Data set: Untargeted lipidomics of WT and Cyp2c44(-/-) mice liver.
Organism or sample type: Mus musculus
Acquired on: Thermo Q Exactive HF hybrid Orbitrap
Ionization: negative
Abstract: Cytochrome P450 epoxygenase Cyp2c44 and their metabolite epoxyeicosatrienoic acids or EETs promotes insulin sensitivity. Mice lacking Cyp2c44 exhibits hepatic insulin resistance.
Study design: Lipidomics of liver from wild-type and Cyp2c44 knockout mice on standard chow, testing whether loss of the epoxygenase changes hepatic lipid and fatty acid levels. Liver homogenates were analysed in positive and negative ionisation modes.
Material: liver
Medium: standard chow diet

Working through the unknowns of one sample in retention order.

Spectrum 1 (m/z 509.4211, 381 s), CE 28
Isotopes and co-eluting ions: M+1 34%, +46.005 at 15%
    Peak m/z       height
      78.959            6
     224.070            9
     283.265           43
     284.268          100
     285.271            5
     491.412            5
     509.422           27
Composition C31H57O5-; not identified further. A better scan would help confirm this.

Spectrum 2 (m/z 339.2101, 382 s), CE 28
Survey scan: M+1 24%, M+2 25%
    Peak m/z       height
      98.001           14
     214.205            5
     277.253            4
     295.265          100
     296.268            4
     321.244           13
Composition C20H32ClO2-; not identified further. This ion alone may not settle the call.

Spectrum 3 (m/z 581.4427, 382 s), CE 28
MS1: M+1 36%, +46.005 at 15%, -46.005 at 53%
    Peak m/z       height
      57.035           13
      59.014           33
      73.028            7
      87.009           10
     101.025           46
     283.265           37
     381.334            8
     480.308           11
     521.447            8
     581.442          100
Tentative composition C34H61O7-.
Fragment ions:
  57.035 C3H5O-
  59.014 C2H3O2-
  87.009 C3H3O3-
  101.025 C4H5O3-
  283.265 C18H35O2-
  581.442 C34H61O7- (precursor)

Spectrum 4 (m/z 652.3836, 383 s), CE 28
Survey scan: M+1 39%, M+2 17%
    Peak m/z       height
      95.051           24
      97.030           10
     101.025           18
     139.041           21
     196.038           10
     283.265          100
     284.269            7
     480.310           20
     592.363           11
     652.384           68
Tentatively the lipid PC 22:1;O (C30H58NO9P, [M+HCOO]-). A better scan would help confirm this.
Fragment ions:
  95.051 C6H7O-
  97.030 C5H5O2-
  101.025 C4H5O3-
  139.041 C7H7O3-
  196.038 C5H11NO5P-
  283.265 C18H35O2-
  480.310 C23H47NO7P-
  592.363 C29H55NO9P- loss of C2H4O2
  652.384 C31H59NO11P- (precursor)

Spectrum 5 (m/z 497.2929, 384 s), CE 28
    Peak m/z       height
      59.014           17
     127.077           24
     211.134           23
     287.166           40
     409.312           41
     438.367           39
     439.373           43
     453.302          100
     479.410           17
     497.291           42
Mass differences fit CO2 to 453.302. Fragments with one fitting formula: 127.077 C7H11O2-, 59.014 C2H3O2-. The spectrum may be mixed.

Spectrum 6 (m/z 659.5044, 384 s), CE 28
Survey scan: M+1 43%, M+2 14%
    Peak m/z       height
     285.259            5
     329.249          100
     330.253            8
Tentative composition C44H67O4-.
Fragment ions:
  285.259 C21H33-
  329.249 C22H33O2-

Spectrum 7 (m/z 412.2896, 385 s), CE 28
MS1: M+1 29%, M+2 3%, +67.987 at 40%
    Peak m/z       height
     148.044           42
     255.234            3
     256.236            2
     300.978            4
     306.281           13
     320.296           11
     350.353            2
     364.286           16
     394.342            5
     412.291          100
Tentatively the lipid FA 18:1 amide of methionine (C23H43NO3S, [M-H]-).
Fragment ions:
  148.044 C5H10NO2S-
  255.234 C16H31O2-
  306.281 C20H36NO-
  320.296 C21H38NO- loss of C2H4O2S
  364.286 C22H38NO3- loss of CH4S
  412.291 C23H42NO3S- (precursor)

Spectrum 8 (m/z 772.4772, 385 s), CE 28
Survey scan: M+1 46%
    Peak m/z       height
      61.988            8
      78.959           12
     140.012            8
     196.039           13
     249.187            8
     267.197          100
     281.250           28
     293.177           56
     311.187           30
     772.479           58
Tentative composition C40H71NO11P-.
Fragment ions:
  78.959 O3P-
  140.012 C2H7NO4P-
  196.039 C5H11NO5P-
  249.187 C16H25O2-
  267.197 C16H27O3-
  281.250 C18H33O2-
  293.177 C17H25O4-
  311.187 C17H27O5-
  772.479 C40H71NO11P- (precursor)

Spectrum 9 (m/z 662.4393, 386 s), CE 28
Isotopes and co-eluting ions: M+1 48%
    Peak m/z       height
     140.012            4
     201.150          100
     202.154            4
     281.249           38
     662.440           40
Tentatively the lipid PE 29:1;O (C34H66NO9P, [M-H]-).
Fragment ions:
  140.012 C2H7NO4P-
  201.150 C11H21O3-
  281.249 C18H33O2-
  662.440 C34H65NO9P- (precursor)

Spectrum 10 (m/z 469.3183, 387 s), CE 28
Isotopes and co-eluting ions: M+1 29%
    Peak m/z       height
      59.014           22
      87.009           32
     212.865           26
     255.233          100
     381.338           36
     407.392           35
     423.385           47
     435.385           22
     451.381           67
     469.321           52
Fragments with one fitting formula: 87.009 C3H3O3-, 59.014 C2H3O2-.

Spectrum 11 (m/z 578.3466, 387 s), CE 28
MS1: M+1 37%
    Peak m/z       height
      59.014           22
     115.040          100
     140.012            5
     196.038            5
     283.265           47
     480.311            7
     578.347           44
Tentatively the lipid PE 23:1;O (C28H54NO9P, [M-H]-).
Fragment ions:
  59.014 C2H3O2-
  115.040 C5H7O3-
  140.012 C2H7NO4P-
  196.038 C5H11NO5P-
  283.265 C18H35O2-
  480.311 C23H47NO7P- loss of C5H6O2
  578.347 C28H53NO9P- (precursor)

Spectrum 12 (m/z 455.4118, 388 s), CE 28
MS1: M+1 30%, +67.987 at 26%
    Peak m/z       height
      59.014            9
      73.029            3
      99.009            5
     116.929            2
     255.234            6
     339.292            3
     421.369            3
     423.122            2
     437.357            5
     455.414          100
C28H55O4-; most likely C28H56O4 as [M-H]-. No structure assigned.
Fragment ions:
  59.014 C2H3O2-
  73.029 C3H5O2-
  99.009 C4H3O3-
  255.234 C16H31O2-
  339.292 C21H39O3-
  421.369 C27H49O3- loss of CH6O
  455.414 C28H55O4- (precursor)

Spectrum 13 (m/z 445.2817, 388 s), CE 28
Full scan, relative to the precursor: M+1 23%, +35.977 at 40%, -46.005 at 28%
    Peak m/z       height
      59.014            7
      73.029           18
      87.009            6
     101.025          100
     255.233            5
Tentative composition C23H41O8-.
Fragment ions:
  59.014 C2H3O2-
  73.029 C3H5O2-
  87.009 C3H3O3-
  101.025 C4H5O3-
  255.233 C16H31O2-

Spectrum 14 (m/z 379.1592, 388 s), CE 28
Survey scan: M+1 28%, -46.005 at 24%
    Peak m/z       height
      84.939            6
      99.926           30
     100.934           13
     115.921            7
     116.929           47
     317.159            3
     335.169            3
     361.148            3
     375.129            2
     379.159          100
Likely metal adduct ion.

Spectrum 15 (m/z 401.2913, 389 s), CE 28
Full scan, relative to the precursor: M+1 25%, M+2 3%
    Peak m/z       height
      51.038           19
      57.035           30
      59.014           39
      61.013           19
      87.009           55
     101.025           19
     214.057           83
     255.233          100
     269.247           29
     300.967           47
[M-H]- of C22H42O6; a weak lead is Span 40, CCCCCCCCCCCCCCCC(=O)OCC(O)C1OCC(O)C1O or something close to it. Class: Fatty Acyls.
Fragment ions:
  57.035 C3H5O-
  59.014 C2H3O2-
  87.009 C3H3O3-
  101.025 C4H5O3-
  255.233 C16H31O2-
Chance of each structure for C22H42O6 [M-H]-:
  Span 40, CCCCCCCCCCCCCCCC(=O)OCC(O)C1OCC(O)C1O: 0.65
  not listed: 0.35

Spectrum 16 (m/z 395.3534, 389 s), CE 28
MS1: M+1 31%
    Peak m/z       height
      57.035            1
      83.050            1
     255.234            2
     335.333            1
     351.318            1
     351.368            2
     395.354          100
Composition C25H47O3-; not identified further.
Fragment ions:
  57.035 C3H5O-
  83.050 C5H7O-
  255.234 C16H31O2-
  335.333 C23H43O- loss of C2H4O2
  395.354 C25H47O3- (precursor)

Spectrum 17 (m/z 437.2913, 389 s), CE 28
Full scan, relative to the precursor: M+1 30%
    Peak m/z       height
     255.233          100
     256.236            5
Tentative composition C25H41O6-.
Fragment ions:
  255.233 C16H31O2-

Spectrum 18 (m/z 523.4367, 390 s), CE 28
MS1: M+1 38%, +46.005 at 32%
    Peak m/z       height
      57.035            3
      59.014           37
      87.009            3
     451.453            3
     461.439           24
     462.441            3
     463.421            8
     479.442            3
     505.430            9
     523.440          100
Tentative composition C32H59O5-.
Fragment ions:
  57.035 C3H5O-
  59.014 C2H3O2-
  87.009 C3H3O3-
  451.453 C30H59O2- loss of C2O3
  461.439 C31H57O2- loss of CH2O3
  523.440 C32H59O5- (precursor)

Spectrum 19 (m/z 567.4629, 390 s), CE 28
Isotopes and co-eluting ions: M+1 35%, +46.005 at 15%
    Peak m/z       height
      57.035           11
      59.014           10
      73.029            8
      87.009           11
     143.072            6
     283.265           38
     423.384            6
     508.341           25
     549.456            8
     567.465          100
Composition C34H63O6-; not identified further. A better scan would help confirm this.
Fragment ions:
  57.035 C3H5O-
  59.014 C2H3O2-
  73.029 C3H5O2-
  87.009 C3H3O3-
  143.072 C7H11O3-
  283.265 C18H35O2-
  423.384 C27H51O3-
  567.465 C34H63O6- (precursor)

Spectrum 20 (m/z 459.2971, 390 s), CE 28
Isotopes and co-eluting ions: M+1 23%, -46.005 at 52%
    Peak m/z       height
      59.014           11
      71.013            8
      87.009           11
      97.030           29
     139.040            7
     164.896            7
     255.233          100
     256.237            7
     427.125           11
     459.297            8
Tentative composition C24H43O8-.
Fragment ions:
  59.014 C2H3O2-
  71.013 C3H3O2-
  87.009 C3H3O3-
  97.030 C5H5O2-
  139.040 C7H7O3-
  255.233 C16H31O2-
  459.297 C24H43O8- (precursor)

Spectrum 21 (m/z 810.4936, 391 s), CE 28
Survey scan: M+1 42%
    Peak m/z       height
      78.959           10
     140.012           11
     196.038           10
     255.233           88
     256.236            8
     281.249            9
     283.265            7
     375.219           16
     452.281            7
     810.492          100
Tentatively the lipid PE 38:6;O3 (C43H74NO11P, [M-H]-).
Fragment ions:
  78.959 O3P-
  140.012 C2H7NO4P-
  196.038 C5H11NO5P-
  255.233 C16H31O2-
  281.249 C18H33O2-
  283.265 C18H35O2-
  375.219 C22H31O5-
  810.492 C43H73NO11P- (precursor)

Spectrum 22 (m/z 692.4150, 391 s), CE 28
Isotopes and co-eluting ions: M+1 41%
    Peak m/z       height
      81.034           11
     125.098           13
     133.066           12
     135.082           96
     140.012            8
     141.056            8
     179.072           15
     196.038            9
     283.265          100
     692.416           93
Ranked ion formulas (unconfirmed): C34H63NO11P- (96% of fragment height). If right, neutral C34H64NO11P, [M-H]-. Under C34H63NO11P-: main product ions: 283.265 C18H35O2-, 196.038 C5H11NO5P-, 179.072 C10H11O3-, 141.056 C7H9O3-, 140.012 C2H7NO4P-, 135.082 C9H11O-, 133.066 C9H9O-, 125.098 C8H13O-, 81.034 C5H5O-.

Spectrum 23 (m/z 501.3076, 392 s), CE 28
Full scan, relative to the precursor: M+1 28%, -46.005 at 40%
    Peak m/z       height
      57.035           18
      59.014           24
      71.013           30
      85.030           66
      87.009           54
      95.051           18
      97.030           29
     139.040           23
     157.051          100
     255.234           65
Tentative composition C26H45O9-.
Fragment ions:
  57.035 C3H5O-
  59.014 C2H3O2-
  71.013 C3H3O2-
  85.030 C4H5O2-
  87.009 C3H3O3-
  95.051 C6H7O-
  97.030 C5H5O2-
  139.040 C7H7O3-
  157.051 C7H9O4-
  255.234 C16H31O2-

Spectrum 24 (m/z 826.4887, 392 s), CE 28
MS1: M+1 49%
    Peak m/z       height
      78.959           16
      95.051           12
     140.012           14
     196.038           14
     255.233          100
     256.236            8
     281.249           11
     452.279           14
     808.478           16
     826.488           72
Tentatively the lipid PE 38:6;O4 (C43H74NO12P, [M-H]-).
Fragment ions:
  78.959 O3P-
  95.051 C6H7O-
  140.012 C2H7NO4P-
  196.038 C5H11NO5P-
  255.233 C16H31O2-
  281.249 C18H33O2-
  452.279 C21H43NO7P-
  808.478 C43H71NO11P- loss of H2O
  826.488 C43H73NO12P- (precursor)

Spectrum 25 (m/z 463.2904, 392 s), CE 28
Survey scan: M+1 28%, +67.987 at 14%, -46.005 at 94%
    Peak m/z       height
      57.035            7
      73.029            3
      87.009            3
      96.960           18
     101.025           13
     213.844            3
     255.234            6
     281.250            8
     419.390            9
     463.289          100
Fragments with one fitting formula: 101.025 C4H5O3-, 87.009 C3H3O3-, 57.035 C3H5O-.

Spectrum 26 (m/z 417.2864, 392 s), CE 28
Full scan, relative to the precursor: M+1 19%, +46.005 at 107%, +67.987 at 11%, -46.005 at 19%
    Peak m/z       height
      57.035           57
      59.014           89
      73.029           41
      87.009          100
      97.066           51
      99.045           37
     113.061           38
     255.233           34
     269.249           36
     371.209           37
Tentative composition C22H41O7-.
Fragment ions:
  57.035 C3H5O-
  59.014 C2H3O2-
  73.029 C3H5O2-
  87.009 C3H3O3-
  97.066 C6H9O-
  99.045 C5H7O2-
  113.061 C6H9O2-
  255.233 C16H31O2-
  269.249 C17H33O2-

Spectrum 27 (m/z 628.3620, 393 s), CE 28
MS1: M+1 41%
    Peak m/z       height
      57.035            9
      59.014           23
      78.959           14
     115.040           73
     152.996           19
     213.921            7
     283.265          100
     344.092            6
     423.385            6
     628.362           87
Tentatively the lipid PE 25:1;O (C30H58NO9P, [M+Na-2H]-). This ion alone may not settle the call.
Fragment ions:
  57.035 C3H5O-
  59.014 C2H3O2-
  78.959 O3P-
  115.040 C5H7O3-
  283.265 C18H35O2-
  423.385 C27H51O3-
  628.362 C30H56NNaO9P- (precursor)

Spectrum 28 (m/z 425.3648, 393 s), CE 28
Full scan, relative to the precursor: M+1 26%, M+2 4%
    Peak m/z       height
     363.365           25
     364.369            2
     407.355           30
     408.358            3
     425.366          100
C26H49O4-; most likely C26H50O4 as [M-H]-. No structure assigned.
Fragment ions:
  363.365 C25H47O- loss of CH2O3
  407.355 C26H47O3- loss of H2O
  425.366 C26H49O4- (precursor)
Chance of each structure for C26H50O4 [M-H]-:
  Hexacosanedioate, O=C(O)CCCCCCCCCCCCCCCCCCCCCCCCC(=O)O: 0.16
  not listed: 0.84

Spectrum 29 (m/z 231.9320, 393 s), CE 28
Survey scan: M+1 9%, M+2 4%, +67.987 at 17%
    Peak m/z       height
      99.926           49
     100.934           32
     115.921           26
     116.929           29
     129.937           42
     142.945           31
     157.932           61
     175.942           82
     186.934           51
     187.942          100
Likely inorganic or metal-containing ion.

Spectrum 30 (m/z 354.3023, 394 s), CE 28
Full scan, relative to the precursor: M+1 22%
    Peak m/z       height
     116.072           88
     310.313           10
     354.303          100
[M-H]- of C21H41NO3; a weak lead is N-Palmitoyl valine, CCCCCCCCCCCCCCCC(=O)NC(C(=O)O)C(C)C or something close to it. Class: Carboxylic acids and derivatives.
Fragment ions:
  116.072 C5H10NO2-
  310.313 C20H40NO- loss of CO2
  354.303 C21H40NO3- (precursor)
Chance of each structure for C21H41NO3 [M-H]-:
  N-Palmitoyl valine, CCCCCCCCCCCCCCCC(=O)NC(C(=O)O)C(C)C: 0.64
  2-(hexadecanoylamino)pentanoic acid, CCCCCCCCCCCCCCCC(=O)NC(CCC)C(=O)O: 0.06
  not listed: 0.30
